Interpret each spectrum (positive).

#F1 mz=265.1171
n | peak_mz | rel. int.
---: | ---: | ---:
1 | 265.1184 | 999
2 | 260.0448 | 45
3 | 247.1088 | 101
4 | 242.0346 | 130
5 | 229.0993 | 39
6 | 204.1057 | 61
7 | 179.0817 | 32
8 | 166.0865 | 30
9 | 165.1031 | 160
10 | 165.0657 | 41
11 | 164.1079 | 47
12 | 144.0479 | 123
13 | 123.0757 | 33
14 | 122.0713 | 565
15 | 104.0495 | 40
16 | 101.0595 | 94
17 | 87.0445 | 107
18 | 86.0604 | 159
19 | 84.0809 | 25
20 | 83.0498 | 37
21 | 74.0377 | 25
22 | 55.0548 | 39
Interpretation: Fragments with one fitting formula: 166.0865 C9H12NO2+, 122.0713 C6H8N3+, 104.0495 C7H6N+, 101.0595 C5H9O2+, 87.0445 C4H7O2+, 86.0604 C4H8NO+, 83.0498 C5H7O+, 55.0548 C4H7+. No confident formula. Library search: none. Eluted at 40 s.

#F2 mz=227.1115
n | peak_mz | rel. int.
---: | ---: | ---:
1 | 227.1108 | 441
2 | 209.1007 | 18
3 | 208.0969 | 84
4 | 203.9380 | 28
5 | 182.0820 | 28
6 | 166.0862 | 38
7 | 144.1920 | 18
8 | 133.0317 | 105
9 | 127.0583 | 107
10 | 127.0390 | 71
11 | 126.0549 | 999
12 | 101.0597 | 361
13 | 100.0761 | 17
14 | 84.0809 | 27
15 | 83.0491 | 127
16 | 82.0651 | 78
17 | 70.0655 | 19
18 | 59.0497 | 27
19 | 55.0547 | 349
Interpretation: C11H16NO4+; most likely C11H15NO4 as [M+H]+. No structure assigned. The selected precursor is its M+1 isotope peak. Eluted at 46 s.

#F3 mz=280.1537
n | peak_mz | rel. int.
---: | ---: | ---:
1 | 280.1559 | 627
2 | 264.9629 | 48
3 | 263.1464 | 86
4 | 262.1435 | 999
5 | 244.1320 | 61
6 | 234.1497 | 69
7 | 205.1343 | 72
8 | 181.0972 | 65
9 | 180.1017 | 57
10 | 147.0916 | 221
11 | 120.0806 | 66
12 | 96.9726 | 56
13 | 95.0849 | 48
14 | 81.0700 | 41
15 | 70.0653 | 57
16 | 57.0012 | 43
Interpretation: Mass differences fit H2O to 262.1435. Candidate ion formulas, none certain: C15H22NO4+, score 0.96. The first would be C15H21NO4 as [M+H]+. If C15H22NO4+: main product ions: 262.1435 C15H20NO3+, 244.1320 C15H18NO2+, 234.1497 C14H20NO2+, 180.1017 C10H14NO2+, 120.0806 C8H10N+, 95.0849 C7H11+, 81.0700 C6H9+, 70.0653 C4H8N+. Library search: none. Eluted at 135 s.

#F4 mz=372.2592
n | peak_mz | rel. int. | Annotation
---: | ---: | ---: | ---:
1 | 329.3788 | 57 | 
2 | 327.2007 | 488 | C14H31O8+ (loss of C2H7N)
3 | 239.1483 | 51 | C10H23O6+
4 | 233.8238 | 52 | 
5 | 177.1123 | 223 | C8H17O4+
6 | 172.0699 | 55 | 
7 | 148.1023 | 60 | 
8 | 136.0613 | 64 | 
9 | 133.0859 | 795 | C6H13O3+
10 | 103.0421 | 42 | 
11 | 89.0598 | 999 | C4H9O2+
12 | 86.0966 | 50 | 
13 | 84.0810 | 232 | 
14 | 70.0655 | 79 | 
15 | 59.0491 | 45 | C3H7O+
Interpretation: Tentative composition C16H38NO8+. Class: Organooxygen compounds. Eluted at 136 s.

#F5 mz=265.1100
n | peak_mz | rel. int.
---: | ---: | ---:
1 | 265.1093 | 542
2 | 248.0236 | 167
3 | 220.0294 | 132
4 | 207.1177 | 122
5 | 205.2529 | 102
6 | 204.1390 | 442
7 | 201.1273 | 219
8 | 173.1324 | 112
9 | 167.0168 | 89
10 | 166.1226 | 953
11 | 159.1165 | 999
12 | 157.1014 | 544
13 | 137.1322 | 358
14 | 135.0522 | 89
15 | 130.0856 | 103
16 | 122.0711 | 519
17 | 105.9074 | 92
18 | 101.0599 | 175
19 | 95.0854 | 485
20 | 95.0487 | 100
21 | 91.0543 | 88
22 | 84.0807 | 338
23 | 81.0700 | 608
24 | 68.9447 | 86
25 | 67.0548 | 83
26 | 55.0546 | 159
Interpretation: Fragments with one fitting formula: 173.1324 C13H17+, 159.1165 C12H15+, 157.1014 C12H13+, 137.1322 C10H17+, 122.0711 C6H8N3+, 101.0599 C5H9O2+, 95.0854 C7H11+, 91.0543 C7H7+, 84.0807 C5H10N+, 81.0700 C6H9+, 67.0548 C5H7+, 55.0546 C4H7+. Often a marker: 84.0807 (lysine or pipecolate immonium); isomers are possible. No confident formula. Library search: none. Eluted at 141 s.

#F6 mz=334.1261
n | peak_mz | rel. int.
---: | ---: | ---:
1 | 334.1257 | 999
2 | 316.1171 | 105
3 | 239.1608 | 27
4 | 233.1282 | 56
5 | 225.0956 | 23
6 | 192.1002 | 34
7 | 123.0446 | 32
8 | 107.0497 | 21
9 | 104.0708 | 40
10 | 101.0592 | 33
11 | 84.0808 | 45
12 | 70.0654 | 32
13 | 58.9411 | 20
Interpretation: Fragments with one fitting formula: 123.0446 C7H7O2+, 107.0497 C7H7O+, 104.0708 C4H10NO2+, 84.0808 C5H10N+, 70.0654 C4H8N+. Often a marker: 84.0808 (lysine or pipecolate immonium), 70.0654 (proline immonium); isomers are possible. No confident formula. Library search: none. Eluted at 154 s.

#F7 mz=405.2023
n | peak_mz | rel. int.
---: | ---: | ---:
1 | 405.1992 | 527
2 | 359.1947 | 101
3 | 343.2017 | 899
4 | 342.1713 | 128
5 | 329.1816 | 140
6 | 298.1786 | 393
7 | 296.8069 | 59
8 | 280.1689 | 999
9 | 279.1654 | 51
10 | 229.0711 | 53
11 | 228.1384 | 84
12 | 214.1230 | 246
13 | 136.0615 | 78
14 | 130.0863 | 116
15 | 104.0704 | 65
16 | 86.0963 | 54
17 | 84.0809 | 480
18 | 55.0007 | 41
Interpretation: Candidate ion formulas, none certain: C21H29N2O6+, score 0.78. The first would be C21H28N2O6 as [M+H]+. If C21H29N2O6+: peaks explained: 359.1947 C20H27N2O4+, 343.2017 C20H27N2O3+, 342.1713 C20H24NO4+, 280.1689 C19H22NO+, 229.0711 C10H13O6+, 228.1384 C15H18NO+, 214.1230 C14H16NO+, 130.0863 C6H12NO2+, 104.0704 C4H10NO2+, 86.0963 C5H12N+, 84.0809 C5H10N+. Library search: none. Eluted at 168 s.

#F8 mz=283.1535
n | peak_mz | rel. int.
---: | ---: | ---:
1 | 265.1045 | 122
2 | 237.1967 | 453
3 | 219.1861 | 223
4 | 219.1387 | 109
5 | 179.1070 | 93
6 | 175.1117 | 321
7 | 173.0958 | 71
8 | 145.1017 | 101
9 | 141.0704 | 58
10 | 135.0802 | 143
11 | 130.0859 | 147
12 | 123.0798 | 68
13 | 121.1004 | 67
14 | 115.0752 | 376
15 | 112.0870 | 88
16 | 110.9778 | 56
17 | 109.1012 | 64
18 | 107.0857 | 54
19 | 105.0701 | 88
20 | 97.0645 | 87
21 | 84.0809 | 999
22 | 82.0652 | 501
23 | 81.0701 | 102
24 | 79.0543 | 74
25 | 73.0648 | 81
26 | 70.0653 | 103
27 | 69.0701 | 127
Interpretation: Mass differences fit CH2O2 + H2O to 219.1387. Fragments with one fitting formula: 145.1017 C11H13+, 141.0704 C11H9+, 135.0802 C9H11O+, 121.1004 C9H13+, 115.0752 C6H11O2+, 112.0870 C5H10N3+, 109.1012 C8H13+, 107.0857 C8H11+, 105.0701 C8H9+, 97.0645 C6H9O+, 84.0809 C5H10N+, 82.0652 C5H8N+, 81.0701 C6H9+, 79.0543 C6H7+, 73.0648 C4H9O+, 70.0653 C4H8N+, 69.0701 C5H9+. Often a marker: 84.0809 (lysine or pipecolate immonium); isomers are possible. No confident formula. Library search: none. Eluted at 177 s.

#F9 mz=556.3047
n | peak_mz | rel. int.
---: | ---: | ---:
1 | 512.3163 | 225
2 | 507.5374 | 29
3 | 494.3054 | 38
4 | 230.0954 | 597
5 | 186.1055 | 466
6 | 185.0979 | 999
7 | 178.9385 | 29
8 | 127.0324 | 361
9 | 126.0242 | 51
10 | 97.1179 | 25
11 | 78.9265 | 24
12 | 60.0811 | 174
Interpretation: Mass differences fit CO2 to 512.3163. Fragments with one fitting formula: 60.0811 C3H10N+. No confident formula. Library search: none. Eluted at 183 s.

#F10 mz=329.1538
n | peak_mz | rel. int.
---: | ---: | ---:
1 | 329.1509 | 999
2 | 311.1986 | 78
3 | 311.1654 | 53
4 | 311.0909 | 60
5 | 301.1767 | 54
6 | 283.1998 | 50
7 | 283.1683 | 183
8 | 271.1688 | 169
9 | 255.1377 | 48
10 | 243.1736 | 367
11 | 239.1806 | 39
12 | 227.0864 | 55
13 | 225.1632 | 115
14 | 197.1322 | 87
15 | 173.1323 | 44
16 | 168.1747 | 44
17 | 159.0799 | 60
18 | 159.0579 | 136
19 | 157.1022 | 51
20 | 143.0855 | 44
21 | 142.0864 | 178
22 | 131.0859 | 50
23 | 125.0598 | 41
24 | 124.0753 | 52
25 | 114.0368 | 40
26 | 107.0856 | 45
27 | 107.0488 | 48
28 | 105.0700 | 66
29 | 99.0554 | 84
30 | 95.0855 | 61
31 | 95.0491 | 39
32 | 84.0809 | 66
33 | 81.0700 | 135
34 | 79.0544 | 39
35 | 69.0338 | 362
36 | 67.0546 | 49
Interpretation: Fragments with one fitting formula: 173.1323 C13H17+, 168.1747 C11H22N+, 143.0855 C11H11+, 142.0864 C7H12NO2+, 131.0859 C10H11+, 125.0598 C7H9O2+, 107.0856 C8H11+, 105.0700 C8H9+, 99.0554 C4H7N2O+, 95.0855 C7H11+, 95.0491 C6H7O+, 84.0809 C5H10N+, 81.0700 C6H9+, 79.0544 C6H7+, 69.0338 C4H5O+, 67.0546 C5H7+. Often a marker: 84.0809 (lysine or pipecolate immonium); isomers are possible. No confident formula. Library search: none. Eluted at 193 s.

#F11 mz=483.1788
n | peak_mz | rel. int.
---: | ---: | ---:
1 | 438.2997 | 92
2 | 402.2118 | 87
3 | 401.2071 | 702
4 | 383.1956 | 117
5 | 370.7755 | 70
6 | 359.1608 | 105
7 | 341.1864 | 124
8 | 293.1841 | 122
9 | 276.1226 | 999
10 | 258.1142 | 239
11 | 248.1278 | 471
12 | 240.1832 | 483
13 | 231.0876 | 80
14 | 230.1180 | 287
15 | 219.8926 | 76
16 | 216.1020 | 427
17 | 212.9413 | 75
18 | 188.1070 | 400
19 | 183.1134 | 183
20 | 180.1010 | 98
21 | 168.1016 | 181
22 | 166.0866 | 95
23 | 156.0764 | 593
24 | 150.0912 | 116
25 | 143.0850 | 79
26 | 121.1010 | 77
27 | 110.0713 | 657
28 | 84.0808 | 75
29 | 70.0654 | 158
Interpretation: Fragments with one fitting formula: 166.0866 C9H12NO2+, 156.0764 C6H10N3O2+, 150.0912 C9H12NO+, 143.0850 C11H11+, 121.1010 C9H13+, 110.0713 C5H8N3+, 84.0808 C5H10N+, 70.0654 C4H8N+. Often a marker: 110.0713 (histidine immonium), 70.0654 (proline immonium); isomers are possible. No confident formula. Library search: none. Eluted at 205 s.

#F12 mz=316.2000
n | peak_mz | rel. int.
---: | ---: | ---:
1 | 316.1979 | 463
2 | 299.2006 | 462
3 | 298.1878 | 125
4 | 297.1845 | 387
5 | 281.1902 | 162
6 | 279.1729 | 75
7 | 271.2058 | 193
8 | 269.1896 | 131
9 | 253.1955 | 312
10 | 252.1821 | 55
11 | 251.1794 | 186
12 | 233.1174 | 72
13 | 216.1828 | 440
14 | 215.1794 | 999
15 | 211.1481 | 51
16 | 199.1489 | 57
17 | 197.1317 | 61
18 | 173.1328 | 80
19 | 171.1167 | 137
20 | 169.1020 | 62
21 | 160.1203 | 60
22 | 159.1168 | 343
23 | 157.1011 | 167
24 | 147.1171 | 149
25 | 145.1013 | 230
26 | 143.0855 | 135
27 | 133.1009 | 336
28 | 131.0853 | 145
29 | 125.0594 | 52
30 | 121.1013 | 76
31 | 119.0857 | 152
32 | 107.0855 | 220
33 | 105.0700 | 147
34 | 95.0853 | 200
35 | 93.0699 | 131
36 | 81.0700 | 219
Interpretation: Fragments with one fitting formula: 173.1328 C13H17+, 171.1167 C13H15+, 159.1168 C12H15+, 157.1011 C12H13+, 147.1171 C11H15+, 145.1013 C11H13+, 143.0855 C11H11+, 133.1009 C10H13+, 131.0853 C10H11+, 121.1013 C9H13+, 119.0857 C9H11+, 107.0855 C8H11+, 105.0700 C8H9+, 95.0853 C7H11+, 93.0699 C7H9+, 81.0700 C6H9+. No confident formula. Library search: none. Eluted at 208 s.

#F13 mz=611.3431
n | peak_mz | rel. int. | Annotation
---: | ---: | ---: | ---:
1 | 611.3414 | 307 | precursor
2 | 548.5777 | 39 | 
3 | 486.2580 | 198 | C26H36N3O6+
4 | 470.2642 | 245 | C26H36N3O5+
5 | 443.2752 | 46 | C22H39N2O7+
6 | 345.1809 | 999 | C19H25N2O4+
7 | 301.6821 | 42 | 
8 | 187.8162 | 43 | 
9 | 180.1019 | 173 | C10H14NO2+
10 | 166.0860 | 153 | C9H12NO2+
11 | 155.0668 | 39 | 
12 | 98.0601 | 83 | C5H8NO+
Interpretation: C33H47N4O7+; most likely C33H46N4O7 as [M+H]+. No structure assigned. Class: Tetrapyrroles and derivatives. Eluted at 210 s.
Structure candidates for C33H46N4O7 [M+H]+, most likely first: CCC1C(C=C2NC(Cc3[nH]c(CC4NC(=O)C(C(C)O)=C4C)c(C)c3CCC(=O)O)=C(CCC(=O)O)C2C)NC(=O)C1C: 0.09; CCC1C(CC2=NC(Cc3[nH]c(CC4NC(=O)C(CCO)=C4C)c(C)c3CCC(=O)O)C(CCC(=O)O)=C2C)NC(=O)C1C (in silico): 0.07; CCC1=C(C)C(Cc2[nH]c(Cc3[nH]c(CC4NC(=O)C(C)C4CCO)c(C)c3CCC(=O)O)c(CCC(=O)O)c2C)NC1=O (in silico): 0.04; something else: 0.80

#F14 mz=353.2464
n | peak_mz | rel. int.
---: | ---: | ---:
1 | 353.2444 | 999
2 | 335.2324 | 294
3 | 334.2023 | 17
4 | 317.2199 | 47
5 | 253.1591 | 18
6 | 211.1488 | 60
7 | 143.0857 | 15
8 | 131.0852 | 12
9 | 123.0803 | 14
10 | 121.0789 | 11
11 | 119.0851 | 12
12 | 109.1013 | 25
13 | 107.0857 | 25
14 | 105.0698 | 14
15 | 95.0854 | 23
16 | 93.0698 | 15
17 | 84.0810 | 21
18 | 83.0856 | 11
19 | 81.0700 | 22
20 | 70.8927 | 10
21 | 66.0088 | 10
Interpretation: Fragments with one fitting formula: 109.1013 C8H13+, 107.0857 C8H11+, 95.0854 C7H11+, 93.0698 C7H9+, 84.0810 C5H10N+, 81.0700 C6H9+. No confident formula. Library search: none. Eluted at 215 s.

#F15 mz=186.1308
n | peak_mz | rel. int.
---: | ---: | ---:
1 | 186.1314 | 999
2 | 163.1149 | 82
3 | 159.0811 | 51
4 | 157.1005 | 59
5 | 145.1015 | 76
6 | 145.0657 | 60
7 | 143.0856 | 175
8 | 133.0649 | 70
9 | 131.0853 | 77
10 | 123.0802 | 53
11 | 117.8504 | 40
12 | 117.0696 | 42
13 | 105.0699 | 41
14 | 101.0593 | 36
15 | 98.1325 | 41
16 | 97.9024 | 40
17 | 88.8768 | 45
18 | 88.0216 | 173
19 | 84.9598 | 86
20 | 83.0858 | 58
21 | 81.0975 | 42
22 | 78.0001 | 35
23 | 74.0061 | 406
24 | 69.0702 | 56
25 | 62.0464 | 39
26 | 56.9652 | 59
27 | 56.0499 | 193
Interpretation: Tentative composition C10H20NS+. Eluted at 217 s.

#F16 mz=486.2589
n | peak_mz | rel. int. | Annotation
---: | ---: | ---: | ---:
1 | 240.0200 | 39 | 
2 | 194.0805 | 527 | C10H12NO3+
3 | 187.1473 | 54 | C14H19+
4 | 185.1315 | 52 | C14H17+
5 | 181.1049 | 84 | 
6 | 180.1016 | 999 | C10H14NO2+
7 | 175.1483 | 56 | C13H19+
8 | 173.1326 | 42 | C13H17+
9 | 168.1022 | 218 | C9H14NO2+
10 | 166.0860 | 85 | C9H12NO2+
11 | 152.0704 | 231 | C8H10NO2+
12 | 147.1166 | 46 | C11H15+
13 | 145.1008 | 40 | C11H13+
14 | 144.0657 | 287 | C6H10NO3+
15 | 132.9426 | 39 | 
16 | 109.1009 | 57 | C8H13+
17 | 107.0853 | 52 | C8H11+
18 | 105.0696 | 50 | C8H9+
19 | 95.0855 | 70 | C7H11+
20 | 95.0488 | 33 | 
21 | 93.0700 | 42 | C7H9+
22 | 83.0856 | 33 | 
23 | 81.0699 | 75 | C6H9+
24 | 71.8756 | 34 | 
25 | 67.0542 | 36 | 
Interpretation: Tentative composition C26H36N3O6+. Eluted at 255 s.

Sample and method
Sample origin: Mus musculus
Instrument: Q Exactive
Sample metadata: latitude and longitude as deposited: 42.06 N, 87.67 W; material: stool; time: surgery; sleep: ad libitum; method: C18 reverse phase, positive mode, Q Exactive; strain: C57BL/6N; treatment: MV; extract: methanol-water (1:1)
Dataset: ONR Primary - Stool
